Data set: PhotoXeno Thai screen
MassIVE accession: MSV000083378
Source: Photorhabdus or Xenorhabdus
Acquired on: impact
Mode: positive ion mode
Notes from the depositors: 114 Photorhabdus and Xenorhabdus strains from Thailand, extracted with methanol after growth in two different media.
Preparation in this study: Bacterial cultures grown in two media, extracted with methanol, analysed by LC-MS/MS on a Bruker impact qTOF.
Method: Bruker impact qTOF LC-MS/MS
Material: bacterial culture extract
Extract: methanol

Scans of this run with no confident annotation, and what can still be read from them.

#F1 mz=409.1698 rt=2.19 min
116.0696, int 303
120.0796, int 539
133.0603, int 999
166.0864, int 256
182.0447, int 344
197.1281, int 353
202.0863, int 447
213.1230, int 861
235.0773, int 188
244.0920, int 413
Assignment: [M+H]+ of C18H24N4O7; a weak lead is Asp-Gln-Phe, NC(=O)CCC(NC(=O)C(N)CC(=O)O)C(=O)NC(Cc1ccccc1)C(=O)O or something close to it.
Candidates for C18H24N4O7 [M+H]+, with the chance of each: Asp-Gln-Phe, NC(=O)CCC(NC(=O)C(N)CC(=O)O)C(=O)NC(Cc1ccccc1)C(=O)O: 0.69; none of these: 0.31
Assigned peaks: 116.0696 = C5H10NO2+; 120.0796 = C8H10N+; 133.0603 = C4H9N2O3+; 166.0864 = C9H12NO2+; 182.0447 = C8H8NO4+; 197.1281 = C10H17N2O2+; 202.0863 = C12H12NO2+; 213.1230 = C10H17N2O3+; 235.0773 = C9H15O7+; 244.0920 = C9H14N3O5+

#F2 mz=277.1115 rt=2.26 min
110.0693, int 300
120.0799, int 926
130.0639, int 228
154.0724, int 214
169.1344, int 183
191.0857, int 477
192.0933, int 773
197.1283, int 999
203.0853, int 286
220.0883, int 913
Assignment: Unassigned.

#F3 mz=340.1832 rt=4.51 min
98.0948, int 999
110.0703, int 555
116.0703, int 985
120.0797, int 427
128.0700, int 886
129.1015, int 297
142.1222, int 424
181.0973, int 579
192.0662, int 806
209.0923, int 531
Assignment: Ion formula probably C16H26N3O5+. A better scan would help confirm this.
Assigned peaks: 98.0948 = C6H12N+; 110.0703 = C5H8N3+; 116.0703 = C5H10NO2+; 120.0797 = C8H10N+; 128.0700 = C6H10NO2+; 142.1222 = C8H16NO+; 181.0973 = C9H13N2O2+; 192.0662 = C10H10NO3+; 209.0923 = C10H13N2O3+

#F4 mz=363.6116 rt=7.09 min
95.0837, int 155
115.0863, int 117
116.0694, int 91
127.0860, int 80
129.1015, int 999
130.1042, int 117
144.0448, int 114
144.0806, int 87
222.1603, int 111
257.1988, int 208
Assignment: Small ions: 116.0694 C5H10NO2+, 115.0863 C5H11N2O+.

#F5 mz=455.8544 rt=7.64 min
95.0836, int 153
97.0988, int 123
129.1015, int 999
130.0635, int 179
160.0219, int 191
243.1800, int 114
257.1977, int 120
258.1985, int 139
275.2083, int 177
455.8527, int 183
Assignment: Small ions: 97.0988 C7H13+.

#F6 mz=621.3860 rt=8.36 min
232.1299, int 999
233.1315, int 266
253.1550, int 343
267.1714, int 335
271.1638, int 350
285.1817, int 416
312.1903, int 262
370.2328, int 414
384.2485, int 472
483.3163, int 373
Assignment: Not annotated.

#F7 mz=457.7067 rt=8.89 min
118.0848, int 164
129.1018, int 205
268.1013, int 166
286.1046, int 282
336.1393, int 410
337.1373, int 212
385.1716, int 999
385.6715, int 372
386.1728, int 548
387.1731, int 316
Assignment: Small ions: 118.0848 C5H12NO2+.

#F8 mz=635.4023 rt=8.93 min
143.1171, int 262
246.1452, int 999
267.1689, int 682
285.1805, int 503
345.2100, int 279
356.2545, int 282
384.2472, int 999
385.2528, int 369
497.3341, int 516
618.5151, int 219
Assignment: Not annotated.

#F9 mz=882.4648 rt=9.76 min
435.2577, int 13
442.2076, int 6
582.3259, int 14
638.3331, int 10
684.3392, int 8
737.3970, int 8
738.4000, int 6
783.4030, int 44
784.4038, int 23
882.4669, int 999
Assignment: Likely formula C46H65N7O9 ([M+Na]+, ion C46H65N7NaO9+). This ion alone may not settle the call.

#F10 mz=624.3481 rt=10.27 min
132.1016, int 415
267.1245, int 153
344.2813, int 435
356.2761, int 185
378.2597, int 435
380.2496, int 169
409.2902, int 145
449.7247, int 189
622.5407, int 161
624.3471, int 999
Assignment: Tentative formulas, best first: C36H50NO8+ (68% of fragment height).

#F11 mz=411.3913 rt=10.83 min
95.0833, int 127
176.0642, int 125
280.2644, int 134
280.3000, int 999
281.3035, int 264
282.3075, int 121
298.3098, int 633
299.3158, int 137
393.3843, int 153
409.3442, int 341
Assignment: Precursor loses H2O to 393.3843.

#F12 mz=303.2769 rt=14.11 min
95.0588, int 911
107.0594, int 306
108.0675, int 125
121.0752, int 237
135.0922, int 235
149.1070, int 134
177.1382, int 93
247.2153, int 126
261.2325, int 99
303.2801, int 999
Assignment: Precursor loses C3H6 to 261.2325, C4H8 to 247.2153. Tentative formulas, best first: C20H35N2+ (87% of fragment height).
